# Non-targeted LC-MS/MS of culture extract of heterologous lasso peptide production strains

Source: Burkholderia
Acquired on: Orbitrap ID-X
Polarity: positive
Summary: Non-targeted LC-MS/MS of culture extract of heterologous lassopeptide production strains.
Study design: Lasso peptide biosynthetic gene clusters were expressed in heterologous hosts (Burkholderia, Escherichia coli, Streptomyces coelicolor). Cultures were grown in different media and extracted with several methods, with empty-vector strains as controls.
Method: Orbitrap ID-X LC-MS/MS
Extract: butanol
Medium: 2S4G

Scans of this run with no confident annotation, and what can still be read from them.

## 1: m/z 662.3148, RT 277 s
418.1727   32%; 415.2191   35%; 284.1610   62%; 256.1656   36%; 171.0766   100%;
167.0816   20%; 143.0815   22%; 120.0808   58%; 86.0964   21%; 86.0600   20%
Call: C30H44N7O10+; most likely C30H43N7O10 as [M+H]+. No structure assigned. A better scan would help confirm this. Estimated probability 0.89.
Peak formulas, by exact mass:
  86.0600 C4H8NO+
  86.0964 C5H12N+
  120.0808 C8H10N+
  143.0815 C6H11N2O2+
  167.0816 C8H11N2O2+
  171.0766 C7H11N2O3+
  256.1656 C12H22N3O3+
  415.2191 C18H31N4O7+

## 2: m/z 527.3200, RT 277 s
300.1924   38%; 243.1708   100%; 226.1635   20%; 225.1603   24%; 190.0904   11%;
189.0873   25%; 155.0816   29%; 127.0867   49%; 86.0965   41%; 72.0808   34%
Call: Best ion formula, uncertain: C24H43N6O7+. Estimated probability 0.57.
Peak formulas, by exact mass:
  72.0808 C4H10N+
  86.0965 C5H12N+
  127.0867 C6H11N2O+
  155.0816 C7H11N2O2+
  189.0873 C7H13N2O4+
  225.1603 C12H21N2O2+
  243.1708 C12H23N2O3+
  300.1924 C14H26N3O4+

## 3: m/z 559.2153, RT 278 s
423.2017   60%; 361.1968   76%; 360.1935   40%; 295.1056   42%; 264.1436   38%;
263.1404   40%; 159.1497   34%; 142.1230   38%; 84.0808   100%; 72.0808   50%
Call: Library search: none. Tentative formulas, best first: C24H35N2O13+ (90% of fragment height). Low-mass fragments fit 159.1497 C8H19N2O+, 142.1230 C8H16NO+, 84.0808 C5H10N+, 72.0808 C4H10N+. Often a marker: 84.0808 (lysine or pipecolate immonium); isomers are possible.

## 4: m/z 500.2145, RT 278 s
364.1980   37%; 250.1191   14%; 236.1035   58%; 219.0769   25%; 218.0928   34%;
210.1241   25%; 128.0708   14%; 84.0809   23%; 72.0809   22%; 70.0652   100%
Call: Best ion formula, uncertain: C24H30N5O7+. Estimated probability 0.63.
Peak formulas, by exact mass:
  70.0652 C4H8N+
  72.0809 C4H10N+
  84.0809 C5H10N+
  128.0708 C6H10NO2+
  210.1241 C10H16N3O2+
  218.0928 C11H12N3O2+
  219.0769 C11H11N2O3+
  236.1035 C11H14N3O3+
  250.1191 C12H16N3O3+
  364.1980 C17H26N5O4+ (C7H4O3 lost)

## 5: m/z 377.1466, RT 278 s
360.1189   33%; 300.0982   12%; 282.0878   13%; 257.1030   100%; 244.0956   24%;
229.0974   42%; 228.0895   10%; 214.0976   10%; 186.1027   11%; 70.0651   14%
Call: Likely Riboflavin, Cc1cc2nc3c(=O)[nH]c(=O)nc-3n(CC(O)C(O)C(O)CO)c2cc1C (C17H20N4O6, [M+H]+). Class: Pteridines and derivatives. Estimated probability 0.82.
Chance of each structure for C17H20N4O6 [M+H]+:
  Riboflavin, Cc1cc2nc3c(=O)[nH]c(=O)nc-3n(CC(O)C(O)C(O)CO)c2cc1C: 0.82
  something else: 0.18
Peak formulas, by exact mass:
  70.0651 C4H8N+
  186.1027 C11H12N3+ (C6H9NO6 lost)
  214.0976 C12H12N3O+ (C5H9NO5 lost)
  229.0974 C13H13N2O2+ (C4H8N2O4 lost)
  244.0956 C12H12N4O2+•
  282.0878 C15H12N3O3+ (C2H9NO3 lost)
  300.0982 C15H14N3O4+ (C2H7NO2 lost)
  360.1189 C17H18N3O6+ (NH3 lost)

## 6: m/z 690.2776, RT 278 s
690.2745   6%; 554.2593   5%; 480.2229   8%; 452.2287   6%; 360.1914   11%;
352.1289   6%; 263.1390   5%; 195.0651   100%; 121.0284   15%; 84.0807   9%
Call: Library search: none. Tentative formulas, best first: C38H41N3NaO8+ (97% of fragment height). Low-mass fragments fit 84.0807 C5H10N+.

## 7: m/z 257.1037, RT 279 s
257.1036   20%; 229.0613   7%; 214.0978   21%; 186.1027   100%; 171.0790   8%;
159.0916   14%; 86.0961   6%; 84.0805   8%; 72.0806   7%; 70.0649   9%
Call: Tentatively Lumiflavin, Cc1cc2nc3c(O)nc(=O)nc-3n(C)c2cc1C or a related isomer (C13H12N4O2, [M+H]+). Class: Pteridines and derivatives. Estimated probability 0.52.
Chance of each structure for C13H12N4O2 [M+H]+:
  Lumiflavin, Cc1cc2nc3c(O)nc(=O)nc-3n(C)c2cc1C: 0.45
  something else: 0.55
Peak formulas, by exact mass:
  70.0649 C4H8N+ (C9H5N3O2 lost)
  159.0916 C10H11N2+ (C3H2N2O2 lost)
  186.1027 C11H12N3+ (C2HNO2 lost)
  214.0978 C12H12N3O+ (HNCO lost)
  257.1036 C13H13N4O2+ precursor

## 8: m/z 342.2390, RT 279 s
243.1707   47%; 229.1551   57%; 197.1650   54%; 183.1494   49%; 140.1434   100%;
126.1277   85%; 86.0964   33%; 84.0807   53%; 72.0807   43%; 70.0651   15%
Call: C17H32N3O4+; most likely C17H31N3O4 as [M+H]+. No structure assigned. Estimated probability 0.81.
Peak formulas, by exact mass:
  70.0651 C4H8N+
  72.0807 C4H10N+
  84.0807 C5H10N+
  86.0964 C5H12N+
  126.1277 C8H16N+
  140.1434 C9H18N+
  183.1494 C10H19N2O+ (C7H13NO3 lost)
  197.1650 C11H21N2O+ (C6H11NO3 lost)
  229.1551 C11H21N2O3+ (C6H11NO lost)
  243.1707 C12H23N2O3+ (C5H9NO lost)

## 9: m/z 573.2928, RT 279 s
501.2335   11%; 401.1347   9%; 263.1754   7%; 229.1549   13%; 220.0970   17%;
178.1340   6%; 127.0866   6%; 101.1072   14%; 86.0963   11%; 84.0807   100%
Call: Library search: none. Tentative formulas, best first: C29H41N4O8+ (97% of fragment height). Low-mass fragments fit 127.0866 C6H11N2O+, 101.1072 C5H13N2+, 86.0963 C5H12N+, 84.0807 C5H10N+. Often a marker: 84.0807 (lysine or pipecolate immonium); isomers are possible.

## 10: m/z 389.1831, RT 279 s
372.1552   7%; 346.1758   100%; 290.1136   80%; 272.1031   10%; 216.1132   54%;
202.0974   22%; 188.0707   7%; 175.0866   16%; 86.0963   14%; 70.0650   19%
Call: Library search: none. Tentative formulas, best first: C19H25N4O5+ (100% of fragment height). The first would be C19H24N4O5 as [M+H]+. Under C19H25N4O5+: fragment formulas: 372.1552 C19H22N3O5+, 346.1758 C18H24N3O4+, 290.1136 C14H16N3O4+, 272.1031 C14H14N3O3+, 216.1132 C12H14N3O+, 202.0974 C11H12N3O+, 188.0707 C11H10NO2+, 175.0866 C10H11N2O+, 86.0963 C5H12N+, 70.0650 C4H8N+.

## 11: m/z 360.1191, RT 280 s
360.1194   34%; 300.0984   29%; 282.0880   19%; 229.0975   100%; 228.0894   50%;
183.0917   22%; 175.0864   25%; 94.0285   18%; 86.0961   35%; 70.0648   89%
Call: Best ion formula, uncertain: C17H18N3O6+. Another ion of the same compound would help confirm this. Estimated probability 0.86.
Peak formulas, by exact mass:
  70.0648 C4H8N+
  86.0961 C5H12N+
  94.0285 C5H4NO+
  175.0864 C10H11N2O+ (C7H7NO5 lost)
  183.0917 C12H11N2+ (C5H7NO6 lost)
  228.0894 C13H12N2O2+•
  229.0975 C13H13N2O2+ (C4H5NO4 lost)
  282.0880 C15H12N3O3+ (C2H6O3 lost)
  300.0984 C15H14N3O4+ (C2H4O2 lost)
  360.1194 C17H18N3O6+ precursor

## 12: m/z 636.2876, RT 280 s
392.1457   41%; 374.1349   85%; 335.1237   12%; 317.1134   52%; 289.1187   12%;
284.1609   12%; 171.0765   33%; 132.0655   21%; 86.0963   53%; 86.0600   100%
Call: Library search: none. Tentative formulas, best first: C29H42N5O11+ (100% of fragment height). Low-mass fragments fit 171.0765 C7H11N2O3+, 132.0655 C5H10NO3+, 86.0963 C5H12N+, 86.0600 C4H8NO+. Often a marker: 86.0963 (leucine or isoleucine immonium); isomers are possible.

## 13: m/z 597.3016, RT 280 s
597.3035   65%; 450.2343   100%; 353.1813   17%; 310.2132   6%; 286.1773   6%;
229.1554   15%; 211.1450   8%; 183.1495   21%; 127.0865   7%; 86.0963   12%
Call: C28H42N6NaO7+; most likely C28H42N6O7 as [M+Na]+. No structure assigned. Estimated probability 0.87.
Peak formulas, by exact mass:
  86.0963 C5H12N+
  127.0865 C6H11N2O+
  183.1495 C10H19N2O+
  229.1554 C11H21N2O3+
  597.3035 C28H42N6NaO7+ precursor

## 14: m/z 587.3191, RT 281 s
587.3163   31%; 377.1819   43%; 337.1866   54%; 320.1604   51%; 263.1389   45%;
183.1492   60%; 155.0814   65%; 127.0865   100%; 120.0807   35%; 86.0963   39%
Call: C29H43N6O7+; most likely C29H42N6O7 as [M+H]+. No structure assigned. Estimated probability 0.88.
Peak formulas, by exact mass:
  86.0963 C5H12N+
  120.0807 C8H10N+
  127.0865 C6H11N2O+
  155.0814 C7H11N2O2+
  183.1492 C10H19N2O+
  263.1389 C14H19N2O3+
  320.1604 C16H22N3O4+
  337.1866 C16H25N4O4+
  377.1819 C18H25N4O5+
  587.3163 C29H43N6O7+ precursor

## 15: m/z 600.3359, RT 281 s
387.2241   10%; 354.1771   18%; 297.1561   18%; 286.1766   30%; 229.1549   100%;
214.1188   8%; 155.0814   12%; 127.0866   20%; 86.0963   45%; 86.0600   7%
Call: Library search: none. No confident formula. Low-mass fragments fit 155.0814 C7H11N2O2+, 127.0866 C6H11N2O+, 86.0963 C5H12N+, 86.0600 C4H8NO+. Often a marker: 86.0963 (leucine or isoleucine immonium); isomers are possible.

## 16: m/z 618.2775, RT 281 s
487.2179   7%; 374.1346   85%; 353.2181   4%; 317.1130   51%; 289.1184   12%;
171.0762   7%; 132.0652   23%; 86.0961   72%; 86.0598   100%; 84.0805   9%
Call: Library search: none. No confident formula. Low-mass fragments fit 171.0762 C7H11N2O3+, 132.0652 C5H10NO3+, 86.0961 C5H12N+, 86.0598 C4H8NO+, 84.0805 C5H10N+. Often a marker: 86.0961 (leucine or isoleucine immonium); isomers are possible.

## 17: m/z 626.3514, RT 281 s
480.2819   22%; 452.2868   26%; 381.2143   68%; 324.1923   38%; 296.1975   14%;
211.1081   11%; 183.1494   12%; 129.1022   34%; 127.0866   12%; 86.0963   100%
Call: C28H48N7O9+; most likely C28H47N7O9 as [M+H]+. No structure assigned. Estimated probability 0.82.
Peak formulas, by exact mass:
  86.0963 C5H12N+
  127.0866 C6H11N2O+
  129.1022 C6H13N2O+
  183.1494 C10H19N2O+
  211.1081 C10H15N2O3+
  296.1975 C15H26N3O3+
  381.2143 C18H29N4O5+
  480.2819 C23H38N5O6+ (C5H10N2O3 lost)

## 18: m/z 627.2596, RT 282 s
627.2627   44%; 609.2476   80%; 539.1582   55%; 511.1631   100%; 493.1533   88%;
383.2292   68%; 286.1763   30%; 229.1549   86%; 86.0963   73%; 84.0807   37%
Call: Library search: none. No confident formula. Precursor loses H2O to 609.2476. Low-mass fragments fit 86.0963 C5H12N+, 84.0807 C5H10N+. Often a marker: 86.0963 (leucine or isoleucine immonium), 84.0807 (lysine or pipecolate immonium); isomers are possible.

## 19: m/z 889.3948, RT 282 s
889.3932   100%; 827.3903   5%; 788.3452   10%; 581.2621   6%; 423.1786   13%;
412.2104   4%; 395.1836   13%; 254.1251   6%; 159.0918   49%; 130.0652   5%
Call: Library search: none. No confident formula. Low-mass fragments fit 159.0918 C10H11N2+, 130.0652 C9H8N+. Often a marker: 159.0918 (tryptophan immonium); isomers are possible.

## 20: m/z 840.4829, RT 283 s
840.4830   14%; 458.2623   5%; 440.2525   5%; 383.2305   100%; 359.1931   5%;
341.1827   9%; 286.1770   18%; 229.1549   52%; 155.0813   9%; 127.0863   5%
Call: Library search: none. No confident formula. Low-mass fragments fit 155.0813 C7H11N2O2+, 127.0863 C6H11N2O+.

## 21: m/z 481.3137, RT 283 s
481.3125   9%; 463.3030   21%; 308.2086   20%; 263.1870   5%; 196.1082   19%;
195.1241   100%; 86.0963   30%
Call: C23H41N6O5+; most likely C23H40N6O5 as [M+H]+. No structure assigned. Another ion of the same compound would help confirm this. Estimated probability 0.74.
Peak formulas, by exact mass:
  86.0963 C5H12N+
  195.1241 C9H15N4O+
  196.1082 C9H14N3O2+
  263.1870 C14H23N4O+
  308.2086 C15H26N5O2+ (C8H15NO3 lost)
  463.3030 C23H39N6O4+ (H2O lost)
  481.3125 C23H41N6O5+ precursor

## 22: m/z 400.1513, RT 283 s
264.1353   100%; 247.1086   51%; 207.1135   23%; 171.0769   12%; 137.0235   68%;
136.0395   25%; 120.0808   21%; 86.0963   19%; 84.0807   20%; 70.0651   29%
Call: C20H22N3O6+; most likely C20H21N3O6 as [M+H]+. No structure assigned. Estimated probability 0.76.
Peak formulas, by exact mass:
  70.0651 C4H8N+
  84.0807 C5H10N+
  86.0963 C5H12N+
  120.0808 C8H10N+
  136.0395 C7H6NO2+
  137.0235 C7H5O3+
  171.0769 C7H11N2O3+
  207.1135 C11H15N2O2+ (C9H7NO4 lost)
  247.1086 C13H15N2O3+ (C7H7NO3 lost)
  264.1353 C13H18N3O3+ (C7H4O3 lost)

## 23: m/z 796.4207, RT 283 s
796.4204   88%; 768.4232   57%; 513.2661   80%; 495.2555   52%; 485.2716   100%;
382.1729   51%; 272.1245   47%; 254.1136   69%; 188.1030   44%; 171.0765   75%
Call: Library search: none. No confident formula. Low-mass fragments fit 171.0765 C7H11N2O3+.

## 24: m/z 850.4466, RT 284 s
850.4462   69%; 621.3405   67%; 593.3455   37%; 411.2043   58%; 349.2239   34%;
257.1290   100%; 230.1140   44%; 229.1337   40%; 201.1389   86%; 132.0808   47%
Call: Best ion formula, uncertain: C42H60N9O10+. Estimated probability 0.59.
Peak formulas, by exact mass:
  132.0808 C9H10N+
  201.1389 C13H17N2+
  229.1337 C14H17N2O+
  230.1140 C9H16N3O4+
  257.1290 C15H17N2O2+
  349.2239 C18H29N4O3+
  850.4462 C42H60N9O10+ precursor

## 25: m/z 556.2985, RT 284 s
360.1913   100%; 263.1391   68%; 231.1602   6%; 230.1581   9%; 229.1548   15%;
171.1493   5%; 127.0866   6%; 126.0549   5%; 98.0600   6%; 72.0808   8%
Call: C25H42N5O9+; most likely C25H41N5O9 as [M+H]+. No structure assigned. A better scan would help confirm this. Estimated probability 0.82.
Peak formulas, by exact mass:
  72.0808 C4H10N+
  98.0600 C5H8NO+
  126.0549 C6H8NO2+
  127.0866 C6H11N2O+
  171.1493 C9H19N2O+
  229.1548 C11H21N2O3+
  263.1391 C14H19N2O3+
  360.1913 C19H26N3O4+ (C6H16N2O5 lost)

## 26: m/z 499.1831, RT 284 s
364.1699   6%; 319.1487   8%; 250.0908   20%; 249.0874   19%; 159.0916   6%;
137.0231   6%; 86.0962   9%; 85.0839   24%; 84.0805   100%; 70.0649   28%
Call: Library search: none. Tentative formulas, best first: C24H27N4O8+ (77% of fragment height). Low-mass fragments fit 159.0916 C10H11N2+, 86.0962 C5H12N+, 84.0805 C5H10N+, 70.0649 C4H8N+. Often a marker: 84.0805 (lysine or pipecolate immonium), 70.0649 (proline immonium); isomers are possible.

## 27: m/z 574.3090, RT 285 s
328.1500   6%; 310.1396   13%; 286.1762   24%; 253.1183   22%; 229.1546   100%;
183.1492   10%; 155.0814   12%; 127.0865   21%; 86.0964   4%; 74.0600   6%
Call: Best ion formula, uncertain: C25H44N5O10+. Another ion of the same compound would help confirm this. Estimated probability 0.89.
Peak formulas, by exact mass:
  74.0600 C3H8NO+
  86.0964 C5H12N+
  127.0865 C6H11N2O+
  155.0814 C7H11N2O2+
  183.1492 C10H19N2O+
  229.1546 C11H21N2O3+
  253.1183 C12H17N2O4+
  286.1762 C13H24N3O4+
  310.1396 C14H20N3O5+
  328.1500 C14H22N3O6+

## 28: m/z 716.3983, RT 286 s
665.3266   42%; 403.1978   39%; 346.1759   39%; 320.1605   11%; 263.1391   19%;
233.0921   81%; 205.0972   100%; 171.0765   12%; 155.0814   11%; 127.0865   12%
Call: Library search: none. No confident formula. Low-mass fragments fit 171.0765 C7H11N2O3+, 155.0814 C7H11N2O2+, 127.0865 C6H11N2O+.

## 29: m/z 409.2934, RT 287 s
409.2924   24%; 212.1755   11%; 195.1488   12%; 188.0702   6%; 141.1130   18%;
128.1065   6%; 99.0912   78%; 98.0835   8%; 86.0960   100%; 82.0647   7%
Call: The ion is C20H37N6O3+. Class: Carboxylic acids and derivatives. Estimated probability 0.98.
Chance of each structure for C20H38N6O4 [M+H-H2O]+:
  leupeptin, CC(=O)NC(CC(C)C)C(=O)NC(CC(C)C)C(=O)NC(C=O)CCCNC(=N)N: 0.30
  something else: 0.70
Peak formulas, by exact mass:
  82.0647 C5H8N+
  86.0960 C5H12N+
  99.0912 C5H11N2+
  128.1065 C7H14NO+
  141.1130 C6H13N4+
  188.0702 C11H10NO2+
  195.1488 C11H19N2O+
  212.1755 C11H22N3O+ (C9H15N3O2 lost)
  409.2924 C20H37N6O3+ precursor

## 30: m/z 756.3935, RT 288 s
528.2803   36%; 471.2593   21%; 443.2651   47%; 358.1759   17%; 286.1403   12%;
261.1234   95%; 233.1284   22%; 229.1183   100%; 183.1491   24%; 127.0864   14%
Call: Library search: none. No confident formula. Low-mass fragments fit 127.0864 C6H11N2O+.

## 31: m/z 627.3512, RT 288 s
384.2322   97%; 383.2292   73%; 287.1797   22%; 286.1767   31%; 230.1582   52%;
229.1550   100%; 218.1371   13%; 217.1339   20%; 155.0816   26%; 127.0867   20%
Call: Tentatively Isoleucine, L-prolyl-phenylalanyl-prolylglycyl-prolyl-, CCC(C)C(NC(=O)C1CCCN1C(=O)CNC(=O)C1CCCN1C(=O)C(Cc1ccccc1)NC(=O)C1CCCN1)C(=O)O or a related isomer (C32H46N6O7, [M+H]+). Estimated probability 0.66.
Chance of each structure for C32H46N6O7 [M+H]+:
  Isoleucine, L-prolyl-phenylalanyl-prolylglycyl-prolyl-, CCC(C)C(NC(=O)C1CCCN1C(=O)CNC(=O)C1CCCN1C(=O)C(Cc1ccccc1)NC(=O)C1CCCN1)C(=O)O: 0.66
  something else: 0.34
Peak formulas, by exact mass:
  127.0867 C6H11N2O+
  155.0816 C7H11N2O2+
  217.1339 C13H17N2O+
  229.1550 C11H21N2O3+
  286.1767 C13H24N3O4+
  287.1797 C22H23+
  383.2292 C18H31N4O5+
  384.2322 C27H30NO+

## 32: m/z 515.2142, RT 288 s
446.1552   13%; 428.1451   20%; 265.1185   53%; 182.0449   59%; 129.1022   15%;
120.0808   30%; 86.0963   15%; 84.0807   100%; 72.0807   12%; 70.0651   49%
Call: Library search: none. Tentative formulas, best first: C25H31N4O8+ (96% of fragment height). Low-mass fragments fit 129.1022 C6H13N2O+, 120.0808 C8H10N+, 86.0963 C5H12N+, 84.0807 C5H10N+, 72.0807 C4H10N+, 70.0651 C4H8N+. Often a marker: 120.0808 (phenylalanine immonium), 84.0807 (lysine or pipecolate immonium), 70.0651 (proline immonium); isomers are possible.

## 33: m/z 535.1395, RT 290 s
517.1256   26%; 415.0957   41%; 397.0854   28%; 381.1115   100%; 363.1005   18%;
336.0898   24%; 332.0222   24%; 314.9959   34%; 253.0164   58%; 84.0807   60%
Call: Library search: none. Tentative formulas, best first: C24H27N2O10S+ (91% of fragment height). Low-mass fragments fit 84.0807 C5H10N+. Often a marker: 84.0807 (lysine or pipecolate immonium); isomers are possible.

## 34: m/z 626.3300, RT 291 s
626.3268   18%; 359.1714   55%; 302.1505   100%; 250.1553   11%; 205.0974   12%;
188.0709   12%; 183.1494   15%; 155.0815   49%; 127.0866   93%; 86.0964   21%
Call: C31H44N7O7+; most likely C31H43N7O7 as [M+H]+. No structure assigned. Estimated probability 0.83.
Chance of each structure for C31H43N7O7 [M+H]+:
  CC(C)CC(NC(=O)C1CCCN1C(=O)CN)C(=O)NCC(=O)N1CCCC1C(=O)NC(Cc1c[nH]c2ccccc12)C(=O)O (in silico): 0.10
  CCC(C)C(NC(=O)C1CCCN1C(=O)CN)C(=O)NCC(=O)N1CCCC1C(=O)NC(Cc1c[nH]c2ccccc12)C(=O)O (in silico): 0.05
  something else: 0.85
Peak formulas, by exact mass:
  86.0964 C5H12N+
  127.0866 C6H11N2O+
  155.0815 C7H11N2O2+
  183.1494 C10H19N2O+
  188.0709 C11H10NO2+
  205.0974 C11H13N2O2+
  250.1553 C13H20N3O2+
  302.1505 C16H20N3O3+
  359.1714 C18H23N4O4+
  626.3268 C31H44N7O7+ precursor
